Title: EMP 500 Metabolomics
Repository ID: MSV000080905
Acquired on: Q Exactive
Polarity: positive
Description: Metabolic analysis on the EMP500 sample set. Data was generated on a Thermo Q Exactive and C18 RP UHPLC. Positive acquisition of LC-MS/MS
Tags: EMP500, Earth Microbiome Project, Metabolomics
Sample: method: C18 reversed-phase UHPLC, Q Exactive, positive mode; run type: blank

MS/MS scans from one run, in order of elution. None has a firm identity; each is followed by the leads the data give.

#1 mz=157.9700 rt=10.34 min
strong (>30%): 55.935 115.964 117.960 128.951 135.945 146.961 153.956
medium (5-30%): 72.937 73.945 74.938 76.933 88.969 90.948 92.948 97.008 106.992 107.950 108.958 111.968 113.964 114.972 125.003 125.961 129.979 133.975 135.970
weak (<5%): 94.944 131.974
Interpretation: Reads as inorganic or metal-containing ion. Confidence 0.80.

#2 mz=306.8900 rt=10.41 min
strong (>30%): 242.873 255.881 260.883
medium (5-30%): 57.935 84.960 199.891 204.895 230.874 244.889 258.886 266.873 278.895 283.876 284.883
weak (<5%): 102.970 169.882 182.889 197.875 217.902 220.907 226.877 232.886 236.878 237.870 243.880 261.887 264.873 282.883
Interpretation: Reads as inorganic or metal-containing ion. Confidence 0.80.

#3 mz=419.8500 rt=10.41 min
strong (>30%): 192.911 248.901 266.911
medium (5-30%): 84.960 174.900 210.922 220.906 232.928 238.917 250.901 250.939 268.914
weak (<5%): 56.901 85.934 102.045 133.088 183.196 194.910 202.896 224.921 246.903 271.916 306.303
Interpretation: Reads as inorganic or metal-containing ion. Confidence 0.80.

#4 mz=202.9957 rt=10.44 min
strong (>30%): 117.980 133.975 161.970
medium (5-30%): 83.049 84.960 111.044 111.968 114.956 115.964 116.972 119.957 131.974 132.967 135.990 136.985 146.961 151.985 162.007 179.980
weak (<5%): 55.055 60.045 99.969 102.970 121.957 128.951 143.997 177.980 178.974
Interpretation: Reads as inorganic or metal-containing ion. Confidence 0.80.

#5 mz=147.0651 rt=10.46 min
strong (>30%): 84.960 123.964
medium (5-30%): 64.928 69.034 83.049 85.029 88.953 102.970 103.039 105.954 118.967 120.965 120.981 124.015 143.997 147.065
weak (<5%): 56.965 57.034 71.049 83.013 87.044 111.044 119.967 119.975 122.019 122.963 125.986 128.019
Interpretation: The ion is C6H11O4+. Another ion of the same compound would help confirm this. Much of the strong signal is not assigned to this ion.

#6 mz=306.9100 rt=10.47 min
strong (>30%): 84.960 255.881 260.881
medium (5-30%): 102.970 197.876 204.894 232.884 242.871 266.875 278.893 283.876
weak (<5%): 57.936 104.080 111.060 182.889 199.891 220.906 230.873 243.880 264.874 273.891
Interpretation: Reads as inorganic or metal-containing ion. Confidence 0.80.

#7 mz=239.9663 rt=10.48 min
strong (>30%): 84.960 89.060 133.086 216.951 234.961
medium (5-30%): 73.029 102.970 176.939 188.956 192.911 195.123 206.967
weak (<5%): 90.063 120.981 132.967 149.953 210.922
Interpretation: Reads as calcium adduct ion (CaC3H6NO9+). Confidence 0.56.

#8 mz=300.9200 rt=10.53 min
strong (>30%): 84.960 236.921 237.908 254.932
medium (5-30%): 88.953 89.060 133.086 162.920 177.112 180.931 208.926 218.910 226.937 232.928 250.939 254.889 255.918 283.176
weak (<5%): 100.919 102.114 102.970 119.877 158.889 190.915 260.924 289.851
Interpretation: Reads as inorganic or metal-containing ion. Confidence 0.80.

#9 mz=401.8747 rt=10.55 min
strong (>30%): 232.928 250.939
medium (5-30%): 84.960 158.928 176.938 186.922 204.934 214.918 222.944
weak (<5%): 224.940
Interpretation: Reads as inorganic or metal-containing ion. Confidence 0.80.

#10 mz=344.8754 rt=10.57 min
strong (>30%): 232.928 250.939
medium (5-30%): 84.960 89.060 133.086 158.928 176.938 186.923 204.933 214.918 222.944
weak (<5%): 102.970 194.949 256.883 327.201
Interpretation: Reads as inorganic or metal-containing ion. Confidence 0.80.

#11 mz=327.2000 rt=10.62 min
strong (>30%): 89.060 [C4H9O2+] 133.086 [C6H13O3+ (C8H18O5 lost)]
medium (5-30%): 69.988 73.029 [C3H5O2+] 84.960 87.044 [C4H7O2+] 106.067 110.898 131.097 177.112 [C8H17O4+ (C6H14O4 lost)] 206.930 220.885 240.910 276.864 281.901 294.872
Interpretation: Ion formula probably C14H31O8+. This spectrum alone may not be enough to confirm it. Confidence 0.50.
Chance of each structure for C14H30O8 [M+H]+: heptaethylene glycol, OCCOCCOCCOCCOCCOCCOCCO, p=40%; something else, p=60%

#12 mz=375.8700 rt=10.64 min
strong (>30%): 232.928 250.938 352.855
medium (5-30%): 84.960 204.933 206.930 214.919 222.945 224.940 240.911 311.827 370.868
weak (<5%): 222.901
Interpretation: Reads as inorganic or metal-containing ion. Confidence 0.80.

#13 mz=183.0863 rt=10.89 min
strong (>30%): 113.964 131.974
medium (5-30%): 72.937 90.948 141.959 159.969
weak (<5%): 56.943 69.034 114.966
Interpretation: The ion is C6H15O6+. Much of the strong signal is not assigned to this ion.

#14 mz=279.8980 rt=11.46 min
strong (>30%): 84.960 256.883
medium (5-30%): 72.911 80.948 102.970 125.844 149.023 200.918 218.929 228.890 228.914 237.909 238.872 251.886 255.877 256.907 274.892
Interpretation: Reads as inorganic or metal-containing ion. Confidence 0.80.

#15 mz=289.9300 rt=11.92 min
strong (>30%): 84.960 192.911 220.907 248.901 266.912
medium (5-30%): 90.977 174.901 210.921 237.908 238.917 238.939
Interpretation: Reads as inorganic or metal-containing ion. Confidence 0.80.

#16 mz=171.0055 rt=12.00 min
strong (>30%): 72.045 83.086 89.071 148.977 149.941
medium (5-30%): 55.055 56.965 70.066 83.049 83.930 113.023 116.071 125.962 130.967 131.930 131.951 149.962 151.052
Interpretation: Unassigned.
